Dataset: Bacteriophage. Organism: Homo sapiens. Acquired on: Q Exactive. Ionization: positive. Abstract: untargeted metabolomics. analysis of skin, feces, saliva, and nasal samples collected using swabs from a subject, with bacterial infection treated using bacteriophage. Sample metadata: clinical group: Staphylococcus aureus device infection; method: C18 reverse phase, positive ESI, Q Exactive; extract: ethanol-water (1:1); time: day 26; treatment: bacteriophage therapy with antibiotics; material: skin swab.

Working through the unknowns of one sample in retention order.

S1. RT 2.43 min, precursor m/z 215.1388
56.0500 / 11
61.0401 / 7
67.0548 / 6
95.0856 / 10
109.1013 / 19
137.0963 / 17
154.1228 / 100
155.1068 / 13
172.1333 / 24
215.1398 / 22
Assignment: Likely Dethiobiotin, CC1NC(=O)NC1CCCCCC(=O)O (C10H18N2O3, [M+H]+).
Ranked candidates for C10H18N2O3 [M+H]+: 0.77 Dethiobiotin, CC1NC(=O)NC1CCCCCC(=O)O; 0.23 not listed
Annotated peaks: m/z 56.0500 C3H6N+; m/z 67.0548 C5H7+; m/z 95.0856 C7H11+; m/z 109.1013 C8H13+; m/z 137.0963 C9H13O+ loss of CH6N2O2; m/z 154.1228 C9H16NO+ loss of CH3NO2; m/z 155.1068 C9H15O2+ loss of CH4N2O; m/z 172.1333 C9H18NO2+ loss of HNCO; m/z 215.1398 precursor

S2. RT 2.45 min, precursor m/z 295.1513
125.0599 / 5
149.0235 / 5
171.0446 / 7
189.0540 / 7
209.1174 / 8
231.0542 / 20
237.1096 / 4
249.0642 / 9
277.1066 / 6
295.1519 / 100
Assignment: Composition C14H24NaO5+; not identified further. Another ion of the same compound would help confirm this.

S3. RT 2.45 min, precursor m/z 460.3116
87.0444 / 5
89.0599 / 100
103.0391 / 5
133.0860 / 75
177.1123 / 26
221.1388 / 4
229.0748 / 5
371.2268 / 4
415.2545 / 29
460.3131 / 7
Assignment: Tentatively PEG-10EO, CCOCCOCCOCCOCCOCCOCCOCCOCCOCCO (C20H42O10, [M+NH4]+). Class: Organooxygen compounds.
Ranked candidates for C20H42O10 [M+NH4]+: 0.54 PEG-10EO, CCOCCOCCOCCOCCOCCOCCOCCOCCOCCO; 0.46 not listed
Annotated peaks: m/z 87.0444 C4H7O2+; m/z 89.0599 C4H9O2+; m/z 103.0391 C4H7O3+; m/z 133.0860 C6H13O3+; m/z 177.1123 C8H17O4+; m/z 371.2268 C16H35O9+ loss of C4H11NO; m/z 415.2545 C18H39O10+ loss of C2H7N; m/z 460.3131 precursor

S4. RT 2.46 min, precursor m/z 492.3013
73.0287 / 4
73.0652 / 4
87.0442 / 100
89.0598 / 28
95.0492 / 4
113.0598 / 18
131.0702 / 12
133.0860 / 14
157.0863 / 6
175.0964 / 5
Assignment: Tentatively OCCOCCOCCOCCOCCOOCCOCCOCCOCCOCCO or a related isomer (C20H42O12, [M+NH4]+). Class: Organooxygen compounds.
Ranked candidates for C20H42O12 [M+NH4]+: 0.20 OCCOCCOCCOCCOCCOOCCOCCOCCOCCOCCO; 0.80 not listed
Annotated peaks: m/z 73.0287 C3H5O2+; m/z 73.0652 C4H9O+; m/z 87.0442 C4H7O2+; m/z 89.0598 C4H9O2+; m/z 95.0492 C6H7O+; m/z 113.0598 C6H9O2+; m/z 131.0702 C6H11O3+; m/z 133.0860 C6H13O3+; m/z 157.0863 C8H13O3+; m/z 175.0964 C8H15O4+

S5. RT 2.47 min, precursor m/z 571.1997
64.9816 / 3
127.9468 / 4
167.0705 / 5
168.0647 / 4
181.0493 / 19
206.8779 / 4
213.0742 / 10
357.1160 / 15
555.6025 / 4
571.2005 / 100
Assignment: Ion C24H36NaO14+, likely [M+Na]+ of C24H36O14; structure open.
Annotated peaks: m/z 167.0705 C9H11O3+; m/z 181.0493 C9H9O4+; m/z 213.0742 C8H14NaO5+; m/z 357.1160 C14H22NaO9+; m/z 571.2005 precursor

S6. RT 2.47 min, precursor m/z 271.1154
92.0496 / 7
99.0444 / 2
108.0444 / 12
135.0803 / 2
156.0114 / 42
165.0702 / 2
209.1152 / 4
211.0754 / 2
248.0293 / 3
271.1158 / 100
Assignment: Tentative composition C11H20NaO6+. This spectrum alone may not be enough to confirm it.

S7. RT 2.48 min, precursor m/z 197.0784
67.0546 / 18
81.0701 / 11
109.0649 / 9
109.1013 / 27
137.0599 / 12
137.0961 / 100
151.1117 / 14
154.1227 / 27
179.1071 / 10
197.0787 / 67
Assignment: Tentative composition C8H14NaO4+.

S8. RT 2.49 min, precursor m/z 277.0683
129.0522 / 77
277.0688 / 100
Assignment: Tentatively 2-[2-(2-hydroxyethoxy)ethoxycarbonyl]benzoic acid, O=C(O)c1ccccc1C(=O)OCCOCCO (C12H14O6, [M+Na]+). Class: Benzene and substituted derivatives.
Ranked candidates for C12H14O6 [M+Na]+: 0.56 2-[2-(2-hydroxyethoxy)ethoxycarbonyl]benzoic acid, O=C(O)c1ccccc1C(=O)OCCOCCO; 0.44 not listed
Annotated peaks: m/z 129.0522 C4H10NaO3+; m/z 277.0688 precursor

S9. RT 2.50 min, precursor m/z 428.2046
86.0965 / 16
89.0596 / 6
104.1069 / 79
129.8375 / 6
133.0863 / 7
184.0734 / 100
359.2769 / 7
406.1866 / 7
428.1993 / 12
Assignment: Probably LPC 9:1;O2, C17H34NO9P, as [M+H]+.
Annotated peaks: m/z 86.0965 C5H12N+; m/z 89.0596 C4H9O2+; m/z 104.1069 C5H14NO+; m/z 133.0863 C6H13O3+; m/z 184.0734 C5H15NO4P+

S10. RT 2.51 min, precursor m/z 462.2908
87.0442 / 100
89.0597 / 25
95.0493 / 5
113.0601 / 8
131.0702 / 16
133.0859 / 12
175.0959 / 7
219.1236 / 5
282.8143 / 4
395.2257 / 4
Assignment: Ion C19H44NO11+, likely [M+NH4]+ of C19H40O11; structure open. Class: Organooxygen compounds.
Ranked candidates for C19H40O11 [M+NH4]+: 0.18 COC(O)COCCOCCOCCOCCOCCOCCOCCOCCO; 0.05 OCCOCCOCCOCCOCCOCCOCCOCCOCCOCO; 0.77 not listed
Annotated peaks: m/z 87.0442 C4H7O2+; m/z 89.0597 C4H9O2+; m/z 95.0493 C6H7O+; m/z 113.0601 C6H9O2+; m/z 131.0702 C6H11O3+; m/z 133.0859 C6H13O3+; m/z 175.0959 C8H15O4+; m/z 219.1236 C10H19O5+

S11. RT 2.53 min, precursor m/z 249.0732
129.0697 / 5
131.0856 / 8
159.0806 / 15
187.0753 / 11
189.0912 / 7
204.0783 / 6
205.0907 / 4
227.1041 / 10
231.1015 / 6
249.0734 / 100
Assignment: Tentative composition C11H14NaO5+. Another ion of the same compound would help confirm this.

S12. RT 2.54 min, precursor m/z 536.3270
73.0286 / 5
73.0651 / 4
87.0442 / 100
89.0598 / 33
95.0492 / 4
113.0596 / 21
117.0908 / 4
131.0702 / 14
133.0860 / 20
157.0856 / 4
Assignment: Ion C22H50NO13+, likely [M+NH4]+ of C22H46O13; structure open. Class: Organooxygen compounds.
Annotated peaks: m/z 73.0286 C3H5O2+; m/z 87.0442 C4H7O2+; m/z 89.0598 C4H9O2+; m/z 95.0492 C6H7O+; m/z 113.0596 C6H9O2+; m/z 117.0908 C6H13O2+; m/z 131.0702 C6H11O3+; m/z 133.0860 C6H13O3+; m/z 157.0856 C8H13O3+

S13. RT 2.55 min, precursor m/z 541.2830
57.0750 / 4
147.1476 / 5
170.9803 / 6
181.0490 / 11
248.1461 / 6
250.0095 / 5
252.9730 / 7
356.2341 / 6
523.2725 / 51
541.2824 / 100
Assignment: Ion C22H46NaO13+, likely [M+Na]+ of C22H46O13; structure open. Another ion of the same compound would help confirm this.
Annotated peaks: m/z 181.0490 C9H9O4+; m/z 523.2725 C22H44NaO12+ loss of H2O; m/z 541.2824 precursor

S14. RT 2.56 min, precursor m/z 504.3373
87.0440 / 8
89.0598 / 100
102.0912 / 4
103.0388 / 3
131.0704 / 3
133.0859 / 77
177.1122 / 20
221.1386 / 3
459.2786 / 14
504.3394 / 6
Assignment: Tentatively CCOCCOCCOCCOCCOCCOCCOCCOCCOCCOCCO (C22H46O11, [M+NH4]+). Class: Organooxygen compounds.
Ranked candidates for C22H46O11 [M+NH4]+: 0.64 CCOCCOCCOCCOCCOCCOCCOCCOCCOCCOCCO; 0.03 OCCOCCOCCOCCOCCCCOCCOCCOCCOCCOCCO; 0.33 not listed
Annotated peaks: m/z 87.0440 C4H7O2+; m/z 89.0598 C4H9O2+; m/z 133.0859 C6H13O3+; m/z 177.1122 C8H17O4+; m/z 504.3394 precursor

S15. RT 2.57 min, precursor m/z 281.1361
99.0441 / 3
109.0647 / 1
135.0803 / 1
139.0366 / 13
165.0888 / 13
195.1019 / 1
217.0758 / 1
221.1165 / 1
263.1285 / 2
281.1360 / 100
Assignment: Ion C13H22NaO5+, likely [M+Na]+ of C13H22O5; structure open.
Annotated peaks: m/z 99.0441 C5H7O2+; m/z 109.0647 C7H9O+; m/z 135.0803 C9H11O+; m/z 139.0366 C5H8NaO3+; m/z 165.0888 C8H14NaO2+; m/z 195.1019 C11H15O3+ loss of C2H7NaO2; m/z 221.1165 C13H17O3+ loss of H5NaO2; m/z 281.1360 precursor

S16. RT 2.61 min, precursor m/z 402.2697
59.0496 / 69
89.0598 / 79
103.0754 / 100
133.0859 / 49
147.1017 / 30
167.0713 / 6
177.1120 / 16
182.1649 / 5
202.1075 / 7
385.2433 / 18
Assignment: Tentatively COCCOCCOCCOCCOCCOCCOCCOCCO (C17H36O9, [M+NH4]+). Class: Organooxygen compounds.
Ranked candidates for C17H36O9 [M+NH4]+: 0.70 COCCOCCOCCOCCOCCOCCOCCOCCO; 0.30 not listed
Annotated peaks: m/z 59.0496 C3H7O+; m/z 89.0598 C4H9O2+; m/z 103.0754 C5H11O2+; m/z 133.0859 C6H13O3+; m/z 147.1017 C7H15O3+; m/z 167.0713 C9H11O3+; m/z 177.1120 C8H17O4+; m/z 202.1075 C9H16NO4+; m/z 385.2433 C17H37O9+ loss of NH3

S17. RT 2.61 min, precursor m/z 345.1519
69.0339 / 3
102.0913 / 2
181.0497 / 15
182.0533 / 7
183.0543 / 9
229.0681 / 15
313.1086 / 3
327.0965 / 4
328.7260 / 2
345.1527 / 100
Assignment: Tentative composition C14H26NaO8+.
Annotated peaks: m/z 69.0339 C4H5O+; m/z 181.0497 C9H9O4+; m/z 229.0681 C8H14NaO6+; m/z 345.1527 precursor

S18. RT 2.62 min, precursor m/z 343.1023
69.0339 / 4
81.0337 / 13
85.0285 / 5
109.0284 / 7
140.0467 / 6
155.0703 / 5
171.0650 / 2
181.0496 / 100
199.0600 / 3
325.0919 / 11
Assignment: Tentatively COc1cc(C(=O)OCC2OC(O)C(O)C(O)C2O)cc(OC)c1O or a related isomer (C15H20O10, [M+H-H2O]+). Class: Tannins.
Ranked candidates for C15H20O10 [M+H-H2O]+: 0.59 COc1cc(C(=O)OCC2OC(O)C(O)C(O)C2O)cc(OC)c1O; 0.05 Benzoic acid + 1O, 2MeO, O-Hex, COc1cc(C(=O)OC2OC(CO)C(O)C(O)C2O)cc(OC)c1O; 0.36 not listed
Annotated peaks: m/z 81.0337 C5H5O+; m/z 85.0285 C4H5O2+; m/z 109.0284 C6H5O2+; m/z 155.0703 C8H11O3+; m/z 181.0496 C9H9O4+; m/z 325.0919 C15H17O8+ loss of H2O

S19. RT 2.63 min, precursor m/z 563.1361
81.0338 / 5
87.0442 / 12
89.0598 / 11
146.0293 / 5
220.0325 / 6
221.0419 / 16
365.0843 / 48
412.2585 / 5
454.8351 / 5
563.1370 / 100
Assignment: Tentatively COc1cc(C(=O)OCC2OC(Oc3c(OC)cc(C(=O)O)cc3OC)C(O)C(O)C2O)cc(OC)c1O or a related isomer (C24H28O14, [M+Na]+). Class: Tannins.
Ranked candidates for C24H28O14 [M+Na]+: 0.32 COc1cc(C(=O)OCC2OC(Oc3c(OC)cc(C(=O)O)cc3OC)C(O)C(O)C2O)cc(OC)c1O; 0.21 COc1cc(C(=O)OCC2OC(OC(=O)c3cc(OC)c(O)c(OC)c3)C(O)C(O)C2O)cc(OC)c1O; 0.47 not listed
Annotated peaks: m/z 81.0338 C5H5O+; m/z 87.0442 C4H7O2+; m/z 89.0598 C4H9O2+; m/z 221.0419 C9H10NaO5+; m/z 365.0843 C15H18NaO9+; m/z 563.1370 precursor

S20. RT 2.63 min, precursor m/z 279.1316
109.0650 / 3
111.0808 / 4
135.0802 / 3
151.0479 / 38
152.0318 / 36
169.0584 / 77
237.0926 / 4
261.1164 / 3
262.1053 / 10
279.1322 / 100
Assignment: Ion C12H20N2NaO4+, likely [M+Na]+ of C12H20N2O4; structure open. Class: Carboxylic acids and derivatives.
Annotated peaks: m/z 111.0808 C7H11O+; m/z 151.0479 C5H8N2NaO2+; m/z 152.0318 C5H7NNaO3+; m/z 169.0584 C5H10N2NaO3+; m/z 262.1053 C12H17NNaO4+ loss of NH3; m/z 279.1322 precursor

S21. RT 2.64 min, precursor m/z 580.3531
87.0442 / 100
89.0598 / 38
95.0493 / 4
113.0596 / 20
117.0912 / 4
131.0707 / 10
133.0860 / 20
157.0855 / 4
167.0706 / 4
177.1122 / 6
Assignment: Tentative composition C24H54NO14+. Class: Organooxygen compounds.
Ranked candidates for C24H50O14 [M+NH4]+: 0.20 OCCOCCOCCOCCOCCOCCOCCOCCOCCOCCOCCOCCOO; 0.04 OCCOCCOCCOCCOCCOCCOOCCOCCOCCOCCOCCOCCO; 0.76 not listed
Annotated peaks: m/z 87.0442 C4H7O2+; m/z 89.0598 C4H9O2+; m/z 95.0493 C6H7O+; m/z 113.0596 C6H9O2+; m/z 117.0912 C6H13O2+; m/z 131.0707 C6H11O3+; m/z 133.0860 C6H13O3+; m/z 157.0855 C8H13O3+; m/z 167.0706 C9H11O3+; m/z 177.1122 C8H17O4+

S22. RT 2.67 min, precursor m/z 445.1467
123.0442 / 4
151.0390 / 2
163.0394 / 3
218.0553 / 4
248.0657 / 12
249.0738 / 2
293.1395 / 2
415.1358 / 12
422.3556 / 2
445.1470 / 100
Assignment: Tentatively COc1cc(C(O)C(CO)Oc2c(OC)cc(C(=O)CCO)cc2OC)ccc1O or a related isomer (C21H26O9, [M+Na]+).
Ranked candidates for C21H26O9 [M+Na]+: 0.32 COc1cc(C(O)C(CO)Oc2c(OC)cc(C(=O)CCO)cc2OC)ccc1O; 0.68 not listed
Annotated peaks: m/z 123.0442 C7H7O2+; m/z 151.0390 C8H7O3+; m/z 163.0394 C9H7O3+; m/z 218.0553 C10H11NaO4+•; m/z 248.0657 C11H13NaO5+•; m/z 249.0738 C11H14NaO5+; m/z 415.1358 C20H24NaO8+ loss of CH2O; m/z 445.1470 precursor

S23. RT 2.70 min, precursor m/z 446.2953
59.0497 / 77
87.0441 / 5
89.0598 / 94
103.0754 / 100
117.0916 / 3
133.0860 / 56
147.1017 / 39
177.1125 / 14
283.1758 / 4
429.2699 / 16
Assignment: Likely nonaethylene glycol monomethyl ether, COCCOCCOCCOCCOCCOCCOCCOCCOCCO (C19H40O10, [M+NH4]+). Class: Organooxygen compounds.
Ranked candidates for C19H40O10 [M+NH4]+: 0.74 nonaethylene glycol monomethyl ether, COCCOCCOCCOCCOCCOCCOCCOCCOCCO; 0.26 not listed
Annotated peaks: m/z 59.0497 C3H7O+; m/z 87.0441 C4H7O2+; m/z 89.0598 C4H9O2+; m/z 103.0754 C5H11O2+ (*CCOCCOC); m/z 133.0860 C6H13O3+; m/z 147.1017 C7H15O3+ (*CCOCCOCCOC); m/z 177.1125 C8H17O4+; m/z 429.2699 C19H41O10+ loss of NH3

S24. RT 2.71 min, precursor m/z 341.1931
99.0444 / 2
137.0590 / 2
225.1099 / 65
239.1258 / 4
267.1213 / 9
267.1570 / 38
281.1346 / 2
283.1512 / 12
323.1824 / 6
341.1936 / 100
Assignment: Ion C16H30NaO6+, likely [M+Na]+ of C16H30O6; structure open.
Annotated peaks: m/z 225.1099 C10H18NaO4+; m/z 239.1258 C11H20NaO4+; m/z 267.1213 C12H20NaO5+ loss of C4H10O; m/z 267.1570 C13H24NaO4+ loss of C3H6O2; m/z 283.1512 C13H24NaO5+ loss of C3H6O; m/z 323.1824 C16H28NaO5+ loss of H2O; m/z 341.1936 precursor

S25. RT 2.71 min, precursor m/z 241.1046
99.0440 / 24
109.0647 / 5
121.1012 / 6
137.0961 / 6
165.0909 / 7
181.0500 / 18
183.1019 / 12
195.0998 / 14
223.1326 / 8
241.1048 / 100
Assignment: Ion C10H18NaO5+, likely [M+Na]+ of C10H18O5; structure open.
Annotated peaks: m/z 99.0440 C5H7O2+; m/z 109.0647 C7H9O+; m/z 121.1012 C9H13+; m/z 137.0961 C9H13O+; m/z 165.0909 C10H13O2+ loss of H5NaO3; m/z 183.1019 C10H15O3+ loss of H3NaO2; m/z 195.0998 C9H16NaO3+ loss of CH2O2; m/z 241.1048 precursor

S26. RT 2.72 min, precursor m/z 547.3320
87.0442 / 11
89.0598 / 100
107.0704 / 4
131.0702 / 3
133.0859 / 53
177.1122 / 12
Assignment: Tentatively dodecaethylene glycol, OCCOCCOCCOCCOCCOCCOCCOCCOCCOCCOCCOCCO (C24H50O13, [M+H]+). Class: Organooxygen compounds.
Ranked candidates for C24H50O13 [M+H]+: 0.60 dodecaethylene glycol, OCCOCCOCCOCCOCCOCCOCCOCCOCCOCCOCCOCCO; 0.40 not listed
Annotated peaks: m/z 87.0442 C4H7O2+; m/z 89.0598 C4H9O2+; m/z 133.0859 C6H13O3+; m/z 177.1122 C8H17O4+

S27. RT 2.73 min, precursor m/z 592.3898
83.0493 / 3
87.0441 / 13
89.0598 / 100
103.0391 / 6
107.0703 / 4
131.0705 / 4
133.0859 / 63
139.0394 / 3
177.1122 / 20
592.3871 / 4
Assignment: Ion C26H58NO13+, likely [M+NH4]+ of C26H54O13; structure open. Class: Organooxygen compounds.
Ranked candidates for C26H54O13 [M+NH4]+: 0.43 CCOCCOCCOCCOCCOCCOCCOCCOCCOCCOCCOCCOCCO; 0.05 OCCOCCOCCOCCOCCOCCCCOCCOCCOCCOCCOCCOCCO; 0.52 not listed
Annotated peaks: m/z 87.0441 C4H7O2+; m/z 89.0598 C4H9O2+; m/z 103.0391 C4H7O3+; m/z 133.0859 C6H13O3+; m/z 177.1122 C8H17O4+; m/z 592.3871 precursor

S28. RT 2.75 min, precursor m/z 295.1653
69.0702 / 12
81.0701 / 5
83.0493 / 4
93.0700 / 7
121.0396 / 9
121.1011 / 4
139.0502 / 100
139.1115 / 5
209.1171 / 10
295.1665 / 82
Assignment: Ion C15H23N2O4+, likely [M+H]+ of C15H22N2O4; structure open. A better scan would help confirm this.
Annotated peaks: m/z 69.0702 C5H9+; m/z 81.0701 C6H9+; m/z 83.0493 C5H7O+; m/z 93.0700 C7H9+; m/z 121.0396 C6H5N2O+; m/z 121.1011 C9H13+; m/z 139.0502 C6H7N2O2+; m/z 139.1115 C9H15O+; m/z 209.1171 C12H17O3+ loss of C3H6N2O; m/z 295.1665 precursor

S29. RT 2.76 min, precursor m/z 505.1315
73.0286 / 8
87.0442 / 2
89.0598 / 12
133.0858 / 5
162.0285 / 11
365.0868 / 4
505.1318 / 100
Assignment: Tentatively COc1cc(OC2OC(COC(=O)c3cc(OC)c(O)c(OC)c3)C(O)C(O)C2O)ccc1O or a related isomer (C22H26O12, [M+Na]+).
Ranked candidates for C22H26O12 [M+Na]+: 0.12 COc1cc(OC2OC(COC(=O)c3cc(OC)c(O)c(OC)c3)C(O)C(O)C2O)ccc1O; 0.05 4-Hydroxy-2-methoxyphenol 1-O-(6-O-syringoyl)glucoside, COc1cc(O)ccc1OC1OC(COC(=O)c2cc(OC)c(O)c(OC)c2)C(O)C(O)C1O; 0.83 not listed
Annotated peaks: m/z 73.0286 C3H5O2+; m/z 87.0442 C4H7O2+; m/z 89.0598 C4H9O2+; m/z 133.0858 C6H13O3+; m/z 162.0285 C7H7NaO3+•; m/z 365.0868 C17H17O9+; m/z 505.1318 precursor

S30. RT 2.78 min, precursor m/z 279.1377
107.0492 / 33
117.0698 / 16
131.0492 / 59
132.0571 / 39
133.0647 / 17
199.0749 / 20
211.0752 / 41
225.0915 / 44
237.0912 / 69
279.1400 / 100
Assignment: Neutral losses: C3H6 to 237.0912, C5H8 to 211.0752. Formula candidates: C19H19O2+, score 0.87. Under C19H19O2+: main product ions: 237.0912 C16H13O2+, 225.0915 C15H13O2+, 211.0752 C14H11O2+, 199.0749 C13H11O2+, 133.0647 C9H9O+, 131.0492 C9H7O+, 117.0698 C9H9+, 107.0492 C7H7O+.

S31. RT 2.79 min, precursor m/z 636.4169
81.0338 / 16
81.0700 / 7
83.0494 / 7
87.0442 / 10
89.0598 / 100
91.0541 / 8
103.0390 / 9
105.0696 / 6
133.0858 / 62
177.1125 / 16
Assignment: Ion C28H62NO14+, likely [M+NH4]+ of C28H58O14; structure open. Class: Organooxygen compounds.
Ranked candidates for C28H58O14 [M+NH4]+: 0.11 CCOCCOCCOCCOCCOCCOCCOCCOCCOCCOCCOCCOCCOCCO; 0.05 OCCOCCOCCOCCOCCOCCOCCCCOCCOCCOCCOCCOCCOCCO (in silico); 0.84 not listed
Annotated peaks: m/z 81.0338 C5H5O+; m/z 81.0700 C6H9+; m/z 83.0494 C5H7O+; m/z 87.0442 C4H7O2+; m/z 89.0598 C4H9O2+; m/z 91.0541 C7H7+; m/z 103.0390 C4H7O3+; m/z 105.0696 C8H9+; m/z 133.0858 C6H13O3+; m/z 177.1125 C8H17O4+

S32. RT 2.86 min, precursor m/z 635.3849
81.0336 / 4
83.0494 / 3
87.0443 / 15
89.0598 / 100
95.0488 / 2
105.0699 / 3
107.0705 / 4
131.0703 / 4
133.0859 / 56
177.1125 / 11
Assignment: Likely HO-PEG14-OH, OCCOCCOCCOCCOCCOCCOCCOCCOCCOCCOCCOCCOCCOCCO (C28H58O15, [M+H]+). Class: Organooxygen compounds.
Ranked candidates for C28H58O15 [M+H]+: 0.83 HO-PEG14-OH, OCCOCCOCCOCCOCCOCCOCCOCCOCCOCCOCCOCCOCCOCCO; 0.17 not listed
Annotated peaks: m/z 81.0336 C5H5O+; m/z 87.0443 C4H7O2+; m/z 89.0598 C4H9O2+ (*CCOCCO); m/z 131.0703 C6H11O3+; m/z 133.0859 C6H13O3+ (*CCOCCOCCO); m/z 177.1125 C8H17O4+ (*CCOCCOCCOCCO)

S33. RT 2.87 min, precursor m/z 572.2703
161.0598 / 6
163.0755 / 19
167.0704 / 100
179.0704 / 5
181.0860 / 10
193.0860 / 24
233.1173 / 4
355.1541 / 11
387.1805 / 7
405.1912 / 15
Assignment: Tentatively Ssioriside, COc1cc(CC(CO)C(COC2OCC(O)C(O)C2O)Cc2cc(OC)c(O)c(OC)c2)cc(OC)c1O or a related isomer (C27H38O12, [M+NH4]+). Class: Lignan glycosides.
Ranked candidates for C27H38O12 [M+NH4]+: 0.69 Ssioriside, COc1cc(CC(CO)C(COC2OCC(O)C(O)C2O)Cc2cc(OC)c(O)c(OC)c2)cc(OC)c1O; 0.31 not listed
Annotated peaks: m/z 161.0598 C10H9O2+; m/z 163.0755 C10H11O2+; m/z 167.0704 C9H11O3+; m/z 179.0704 C10H11O3+; m/z 181.0860 C10H13O3+; m/z 193.0860 C11H13O3+; m/z 233.1173 C14H17O3+; m/z 405.1912 C22H29O7+

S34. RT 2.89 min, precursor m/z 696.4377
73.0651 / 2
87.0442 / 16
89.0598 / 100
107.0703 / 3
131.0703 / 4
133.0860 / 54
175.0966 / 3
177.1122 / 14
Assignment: Likely HO-PEG15-OH, OCCOCCOCCOCCOCCOCCOCCOCCOCCOCCOCCOCCOCCOCCOCCO (C30H62O16, [M+NH4]+). Class: Organooxygen compounds.
Ranked candidates for C30H62O16 [M+NH4]+: 0.89 HO-PEG15-OH, OCCOCCOCCOCCOCCOCCOCCOCCOCCOCCOCCOCCOCCOCCOCCO; 0.11 not listed
Annotated peaks: m/z 87.0442 C4H7O2+; m/z 89.0598 C4H9O2+ (*CCOCCO); m/z 131.0703 C6H11O3+; m/z 133.0860 C6H13O3+ (*CCOCCOCCO); m/z 177.1122 C8H17O4+ (*CCOCCOCCOCCO)
